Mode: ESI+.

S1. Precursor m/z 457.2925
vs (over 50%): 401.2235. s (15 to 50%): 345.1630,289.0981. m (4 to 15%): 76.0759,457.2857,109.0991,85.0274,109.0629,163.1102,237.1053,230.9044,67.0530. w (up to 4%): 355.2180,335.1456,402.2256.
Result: Best ion formula, uncertain: C28H42O3P+. (p = 0.71). tR 4.6 min.
Annotated peaks: 289.0981 C16H18O3P+; 345.1630 C20H26O3P+; 401.2235 C24H34O3P+ loss of C4H8; 457.2857 C28H42O3P+ (precursor)
Candidates for C28H41O3P [M+H]+, with the chance of each: CC(C)(C)c1cc(C(C)(C)C)c2op(O)oc3c(C(C)(C)C)cc(C(C)(C)C)cc3c2c1: 0.27; not listed: 0.73

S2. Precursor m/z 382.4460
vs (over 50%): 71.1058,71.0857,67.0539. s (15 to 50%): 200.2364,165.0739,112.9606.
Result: Best ion formula, uncertain: C26H56N+. This scan alone may not settle the call. tR 4.4 min.

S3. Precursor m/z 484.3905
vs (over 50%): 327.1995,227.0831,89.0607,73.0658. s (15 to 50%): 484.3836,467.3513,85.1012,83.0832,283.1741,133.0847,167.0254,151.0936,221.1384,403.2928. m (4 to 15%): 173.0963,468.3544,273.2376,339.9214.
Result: Best ion formula, uncertain: C24H54NO8+. This scan alone may not settle the call. tR 4.1 min.

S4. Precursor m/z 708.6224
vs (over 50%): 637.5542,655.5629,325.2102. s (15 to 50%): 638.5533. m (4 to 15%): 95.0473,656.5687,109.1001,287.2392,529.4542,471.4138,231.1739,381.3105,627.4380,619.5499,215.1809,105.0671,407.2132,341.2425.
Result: Best ion formula, uncertain: C43H82NO6+. Class: Steroids and steroid derivatives. This scan alone may not settle the call. (p = 0.77). tR 4.4 min.
Annotated peaks: 109.1001 C8H13+; 231.1739 C16H23O+; 637.5542 C43H73O3+ loss of H9NO3; 638.5533 C42H72NO3+ loss of CH10O3; 655.5629 C43H75O4+ loss of 2 H2O + NH3

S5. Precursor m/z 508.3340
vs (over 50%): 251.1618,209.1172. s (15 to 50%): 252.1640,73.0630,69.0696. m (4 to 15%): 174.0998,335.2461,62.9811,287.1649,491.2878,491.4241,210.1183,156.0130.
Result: Composition C28H46NO7+; not identified further. This scan alone may not settle the call. tR 4.6 min.

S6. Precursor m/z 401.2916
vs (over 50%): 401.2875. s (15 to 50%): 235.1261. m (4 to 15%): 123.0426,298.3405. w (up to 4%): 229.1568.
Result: Best ion formula, uncertain: C20H42NaO6+. This ion alone may not settle the call. tR 4.7 min.

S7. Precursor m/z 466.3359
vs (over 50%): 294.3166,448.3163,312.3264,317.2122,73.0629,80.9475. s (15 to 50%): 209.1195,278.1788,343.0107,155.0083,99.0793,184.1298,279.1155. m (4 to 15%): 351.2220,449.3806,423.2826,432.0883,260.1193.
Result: Likely formula C23H48NO6P ([M+H]+, ion C23H49NO6P+). Class: Glycerophospholipids. This scan alone may not settle the call. (p = 0.91). tR 4.5 min.
Annotated peaks: 99.0793 C6H11O+; 294.3166 C20H40N+; 312.3264 C20H42NO+; 448.3163 C23H47NO5P+ loss of H2O
Candidates for C23H48NO6P [M+H]+, with the chance of each: CCCCCCCCC=CCCCCCCCCNCCOP(=O)(O)OCC(O)CO (in silico): 0.08; not listed: 0.92

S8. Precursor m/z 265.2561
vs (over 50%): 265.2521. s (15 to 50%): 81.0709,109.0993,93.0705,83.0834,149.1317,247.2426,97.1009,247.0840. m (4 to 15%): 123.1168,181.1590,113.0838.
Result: Best ion formula, uncertain: C18H33O+. (p = 0.87). tR 4.4 min.
Annotated peaks: 93.0705 C7H9+; 97.1009 C7H13+; 123.1168 C9H15+; 149.1317 C11H17+; 181.1590 C12H21O+ loss of C6H12; 247.2426 C18H31+ loss of H2O; 265.2521 C18H33O+ (precursor)

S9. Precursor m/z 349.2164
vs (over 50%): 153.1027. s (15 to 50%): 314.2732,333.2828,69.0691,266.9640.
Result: Fragments with one fitting formula: 69.0691 C5H9+. Formula: undetermined. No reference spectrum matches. tR 4.3 min.

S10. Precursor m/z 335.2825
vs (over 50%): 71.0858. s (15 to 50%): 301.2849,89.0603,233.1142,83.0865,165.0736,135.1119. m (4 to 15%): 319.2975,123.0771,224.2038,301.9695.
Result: Fragments with one fitting formula: 135.1119 C5H15N2O2+, 89.0603 C4H9O2+, 83.0865 C6H11+, 71.0858 C5H11+. Often a marker: 89.0603 (polyethylene glycol unit); isomers are possible. Formula: undetermined. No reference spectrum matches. tR 4.0 min.

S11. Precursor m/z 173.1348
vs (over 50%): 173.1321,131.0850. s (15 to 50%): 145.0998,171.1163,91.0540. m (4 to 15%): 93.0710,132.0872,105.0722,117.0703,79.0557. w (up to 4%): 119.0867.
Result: Best ion formula, uncertain: C13H17+. The call may need more than this one scan. (p = 0.60). tR 4.5 min.
Annotated peaks: 91.0540 C7H7+ loss of C6H10; 117.0703 C9H9+ loss of C4H8; 131.0850 C10H11+ loss of C3H6; 173.1321 C13H17+ (precursor)

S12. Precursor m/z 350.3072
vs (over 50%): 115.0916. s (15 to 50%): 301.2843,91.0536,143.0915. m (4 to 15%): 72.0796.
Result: Fragments with one fitting formula: 91.0536 C7H7+, 72.0796 C4H10N+. Often a marker: 91.0536 (benzyl or tropylium); isomers are possible. Formula: undetermined. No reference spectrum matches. tR 4.7 min.

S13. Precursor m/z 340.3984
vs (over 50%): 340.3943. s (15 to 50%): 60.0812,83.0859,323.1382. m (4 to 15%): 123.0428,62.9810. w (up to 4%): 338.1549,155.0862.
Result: Fragments with one fitting formula: 83.0859 C6H11+, 60.0812 C3H10N+. Formula: undetermined. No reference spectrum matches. tR 4.6 min.

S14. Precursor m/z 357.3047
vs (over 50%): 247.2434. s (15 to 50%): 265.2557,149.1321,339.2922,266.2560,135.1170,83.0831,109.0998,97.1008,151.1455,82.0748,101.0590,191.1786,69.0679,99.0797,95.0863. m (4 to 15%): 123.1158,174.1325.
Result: Composition C21H41O4+; not identified further. (p = 0.96). tR 4.4 min.
Annotated peaks: 95.0863 C7H11+; 97.1008 C7H13+; 99.0797 C6H11O+; 101.0590 C5H9O2+; 123.1158 C9H15+; 135.1170 C10H15+; 149.1321 C11H17+; 191.1786 C14H23+; 247.2434 C18H31+

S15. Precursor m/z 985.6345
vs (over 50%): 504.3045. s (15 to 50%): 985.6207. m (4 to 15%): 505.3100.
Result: Tentatively the lipid LPE 18:0 (C23H48NO7P, [2M+Na]+). This ion alone may not settle the call. (p = 0.53). tR 4.3 min.

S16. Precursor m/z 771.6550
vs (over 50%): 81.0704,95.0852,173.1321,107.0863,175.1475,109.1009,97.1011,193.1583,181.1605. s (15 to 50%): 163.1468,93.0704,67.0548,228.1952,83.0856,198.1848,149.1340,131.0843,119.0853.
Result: Fragments with one fitting formula: 173.1321 C13H17+, 119.0853 C9H11+, 109.1009 C8H13+, 107.0863 C8H11+, 97.1011 C7H13+, 95.0852 C7H11+, 93.0704 C7H9+, 83.0856 C6H11+, 81.0704 C6H9+, 67.0548 C5H7+. Formula: undetermined. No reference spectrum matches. tR 4.5 min.

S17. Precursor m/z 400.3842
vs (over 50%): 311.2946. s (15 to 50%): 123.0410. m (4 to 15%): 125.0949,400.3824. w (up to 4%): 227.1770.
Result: Best ion formula, uncertain: C24H50NO3+. This scan alone may not settle the call. (p = 0.73). tR 4.2 min.
Annotated peaks: 125.0949 C8H13O+; 311.2946 C20H39O2+ loss of C4H11NO; 400.3824 C24H50NO3+ (precursor)

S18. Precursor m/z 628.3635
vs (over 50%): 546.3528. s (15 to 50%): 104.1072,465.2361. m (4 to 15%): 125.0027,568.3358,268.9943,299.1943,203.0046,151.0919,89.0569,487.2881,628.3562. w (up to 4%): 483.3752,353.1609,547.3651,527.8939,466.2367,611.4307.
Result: Losses from the precursor: C2H4O2 to 568.3358. Fragments with one fitting formula: 104.1072 C5H14NO+. Often a marker: 104.1072 (choline); isomers are possible. Formula: undetermined. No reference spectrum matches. tR 4.2 min.

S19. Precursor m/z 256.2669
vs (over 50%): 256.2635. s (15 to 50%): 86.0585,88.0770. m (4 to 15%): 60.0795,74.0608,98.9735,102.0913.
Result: Composition C16H34NO+; not identified further. This scan alone may not settle the call. tR 4.1 min.

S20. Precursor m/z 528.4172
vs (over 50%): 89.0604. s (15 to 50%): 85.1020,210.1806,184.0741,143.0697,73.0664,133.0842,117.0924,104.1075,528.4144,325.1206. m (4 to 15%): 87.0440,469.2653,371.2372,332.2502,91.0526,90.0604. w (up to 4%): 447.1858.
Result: Tentatively CCCCCCCCCCOCCOCCOCCOCCOCCOCCOCCOCCO or a related isomer (C26H54O9, [M+NH4]+). This scan alone may not settle the call. (p = 0.54). tR 4.0 min.
Annotated peaks: 85.1020 C6H13+; 87.0440 C4H7O2+; 89.0604 C4H9O2+; 143.0697 C7H11O3+; 528.4144 C26H58NO9+ (precursor)
Candidates for C26H54O9 [M+NH4]+, with the chance of each: CCCCCCCCCCOCCOCCOCCOCCOCCOCCOCCOCCO: 0.54; not listed: 0.46

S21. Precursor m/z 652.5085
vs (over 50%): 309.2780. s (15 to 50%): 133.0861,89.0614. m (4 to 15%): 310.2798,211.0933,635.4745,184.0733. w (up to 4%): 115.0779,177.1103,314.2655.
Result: Tentatively CCCCCCCCC=CCCCCCCCC(=O)OCCOCCOCCOCCOCCOCCOCCOCCO or a related isomer (C34H66O10, [M+NH4]+). (p = 0.57). tR 4.2 min.
Annotated peaks: 309.2780 C20H37O2+; 635.4745 C34H67O10+ loss of NH3
Candidates for C34H66O10 [M+NH4]+, with the chance of each: CCCCCCCCC=CCCCCCCCC(=O)OCCOCCOCCOCCOCCOCCOCCOCCO: 0.57; not listed: 0.43

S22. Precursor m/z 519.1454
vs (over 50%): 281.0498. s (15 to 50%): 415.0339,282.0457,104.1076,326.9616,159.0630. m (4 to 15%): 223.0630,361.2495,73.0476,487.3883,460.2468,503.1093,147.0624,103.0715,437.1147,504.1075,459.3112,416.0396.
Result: Reads as siloxane background ion. This scan alone may not settle the call. (p = 0.93). tR 4.0 min.

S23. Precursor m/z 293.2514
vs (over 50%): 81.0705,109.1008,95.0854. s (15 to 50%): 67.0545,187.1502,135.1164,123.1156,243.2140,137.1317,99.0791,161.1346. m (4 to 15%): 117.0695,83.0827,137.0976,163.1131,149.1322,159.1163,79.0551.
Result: Tentatively the lipid FA 18:3 methyl ester (C19H32O2, [M+H]+). (p = 0.56). tR 4.7 min.
Annotated peaks: 67.0545 C5H7+; 79.0551 C6H7+; 81.0705 C6H9+; 95.0854 C7H11+; 109.1008 C8H13+; 117.0695 C9H9+; 123.1156 C9H15+; 135.1164 C10H15+; 137.1317 C10H17+; 149.1322 C11H17+; 159.1163 C12H15+

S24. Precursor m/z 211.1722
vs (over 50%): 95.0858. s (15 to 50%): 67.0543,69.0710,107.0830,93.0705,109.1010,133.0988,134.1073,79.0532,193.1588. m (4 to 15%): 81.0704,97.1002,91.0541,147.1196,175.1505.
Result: Tentatively the lipid FA 13:1;O (C13H24O3, [M+H-H2O]+). (p = 0.70). tR 4.3 min.
Annotated peaks: 67.0543 C5H7+; 79.0532 C6H7+; 81.0704 C6H9+; 91.0541 C7H7+; 93.0705 C7H9+; 95.0858 C7H11+; 97.1002 C7H13+; 109.1010 C8H13+; 193.1588 C13H21O+ loss of H2O

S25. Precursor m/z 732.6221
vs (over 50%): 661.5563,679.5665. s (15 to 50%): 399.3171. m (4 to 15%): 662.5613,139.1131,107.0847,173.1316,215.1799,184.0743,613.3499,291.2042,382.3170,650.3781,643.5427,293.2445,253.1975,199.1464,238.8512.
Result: Best ion formula, uncertain: C45H82NO6+. This scan alone may not settle the call. (p = 0.73). tR 4.1 min.
Annotated peaks: 107.0847 C8H11+; 173.1316 C13H17+; 184.0743 C12H10NO+; 215.1799 C16H23+; 643.5427 C45H71O2+ loss of H11NO4; 661.5563 C45H73O3+ loss of H9NO3; 679.5665 C45H75O4+ loss of 2 H2O + NH3

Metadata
MS platform: 6560 Q-TOF LC/MS
Study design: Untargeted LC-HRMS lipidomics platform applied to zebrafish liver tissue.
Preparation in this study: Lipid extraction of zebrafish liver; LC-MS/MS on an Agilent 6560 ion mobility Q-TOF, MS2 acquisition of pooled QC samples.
Sample: run type: pooled QC
Dataset: Lipidomics of zebrafish liver tissues
